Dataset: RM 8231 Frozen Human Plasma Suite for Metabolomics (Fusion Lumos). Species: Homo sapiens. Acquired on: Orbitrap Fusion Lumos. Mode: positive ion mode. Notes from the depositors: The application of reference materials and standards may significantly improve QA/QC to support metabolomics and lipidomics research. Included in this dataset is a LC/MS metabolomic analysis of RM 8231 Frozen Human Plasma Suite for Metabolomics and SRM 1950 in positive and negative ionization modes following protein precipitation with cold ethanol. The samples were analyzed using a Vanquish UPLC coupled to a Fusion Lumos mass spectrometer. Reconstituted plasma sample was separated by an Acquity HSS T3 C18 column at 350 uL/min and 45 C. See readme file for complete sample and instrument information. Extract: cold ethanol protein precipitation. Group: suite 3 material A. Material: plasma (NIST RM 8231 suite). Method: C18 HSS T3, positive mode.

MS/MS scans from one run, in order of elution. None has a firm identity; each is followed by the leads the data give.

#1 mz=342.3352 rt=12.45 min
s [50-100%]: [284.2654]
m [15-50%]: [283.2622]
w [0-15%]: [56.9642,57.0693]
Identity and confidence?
Composition C21H44NO2+; not identified further. Some main peaks are unassigned, so the spectrum may be mixed.

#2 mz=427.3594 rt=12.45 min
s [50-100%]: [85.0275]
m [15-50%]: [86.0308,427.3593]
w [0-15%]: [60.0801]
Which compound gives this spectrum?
Composition C25H48NO4+; not identified further. What was isolated is the M+1 isotope of that ion. Confidence 0.97.

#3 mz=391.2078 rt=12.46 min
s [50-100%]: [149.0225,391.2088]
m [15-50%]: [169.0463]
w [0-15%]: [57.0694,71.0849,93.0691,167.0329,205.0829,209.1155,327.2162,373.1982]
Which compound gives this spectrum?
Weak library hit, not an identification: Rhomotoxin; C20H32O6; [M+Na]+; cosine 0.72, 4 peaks. Tentative formulas, best first: C20H32NaO6+ (score 0.22, explains 78%). Low-mass fragments fit 93.0691 C7H9+, 71.0849 C5H11+, 57.0694 C4H9+.

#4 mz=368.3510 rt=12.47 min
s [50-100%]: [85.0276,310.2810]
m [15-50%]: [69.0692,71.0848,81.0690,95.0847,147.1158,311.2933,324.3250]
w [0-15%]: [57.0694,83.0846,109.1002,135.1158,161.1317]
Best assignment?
Likely formula C23H46NO2 ([M]+, ion C23H46NO2+). This scan alone may not settle the call. Confidence 0.79.
Annotated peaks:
  57.0694 C4H9+
  69.0692 C5H9+
  71.0848 C5H11+
  81.0690 C6H9+
  83.0846 C6H11+
  85.0276 C4H5O2+
  95.0847 C7H11+
  109.1002 C8H13+
  135.1158 C10H15+
  147.1158 C11H15+
  161.1317 C12H17+

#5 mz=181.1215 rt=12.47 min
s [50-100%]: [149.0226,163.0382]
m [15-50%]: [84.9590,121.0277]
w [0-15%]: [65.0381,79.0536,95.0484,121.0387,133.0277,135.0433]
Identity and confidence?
Composition C11H17O2+; not identified further. This scan alone may not settle the call. Some main peaks are unassigned, so the spectrum may be mixed.

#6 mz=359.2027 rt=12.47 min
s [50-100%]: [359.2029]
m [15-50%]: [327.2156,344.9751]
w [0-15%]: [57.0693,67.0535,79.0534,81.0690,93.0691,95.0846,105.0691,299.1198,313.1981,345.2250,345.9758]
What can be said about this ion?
Low-mass fragments fit 105.0691 C8H9+, 95.0846 C7H11+, 93.0691 C7H9+, 81.0690 C6H9+, 79.0534 C6H7+, 67.0535 C5H7+, 57.0693 C4H9+.

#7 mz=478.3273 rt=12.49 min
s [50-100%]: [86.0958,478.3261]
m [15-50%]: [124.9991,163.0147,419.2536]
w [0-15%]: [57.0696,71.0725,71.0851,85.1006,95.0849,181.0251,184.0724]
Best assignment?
A weak lead: LPC 16:0, C24H50NO7P, [M+H-H2O]+. Confidence 0.56.
Annotated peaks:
  57.0696 C4H9+
  71.0851 C5H11+
  85.1006 C6H13+
  86.0958 C5H12N+
  95.0849 C7H11+
  124.9991 C2H6O4P+
  163.0147 C5H8O4P+
  181.0251 C5H10O5P+
  184.0724 C5H15NO4P+
  419.2536 C21H40O6P+ loss of C3H9N
  478.3261 C24H49NO6P+ (precursor)

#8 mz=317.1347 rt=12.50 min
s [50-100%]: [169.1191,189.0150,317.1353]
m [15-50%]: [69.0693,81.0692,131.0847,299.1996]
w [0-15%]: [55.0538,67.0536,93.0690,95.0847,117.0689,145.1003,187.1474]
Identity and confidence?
Tentatively Mono(2-ethyl-5-hydroxyhexyl)phthalate, CCC(CCC(C)O)COC(=O)c1ccccc1C(=O)O or a related isomer (C16H22O5, [M+Na]+). Class: Benzene and substituted derivatives. Confidence 0.51.
Annotated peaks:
  55.0538 C4H7+
  67.0536 C5H7+
  69.0693 C5H9+
  81.0692 C6H9+
  93.0690 C7H9+
  95.0847 C7H11+
  117.0689 C9H9+
  131.0847 C10H11+
  145.1003 C11H13+
  169.1191 C8H18NaO2+
  187.1474 C14H19+
  189.0150 C8H6NaO4+
  317.1353 C16H22NaO5+ (precursor)
Structure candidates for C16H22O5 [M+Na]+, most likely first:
  Mono(2-ethyl-5-hydroxyhexyl)phthalate, CCC(CCC(C)O)COC(=O)c1ccccc1C(=O)O (0.22)
  not listed (0.78)
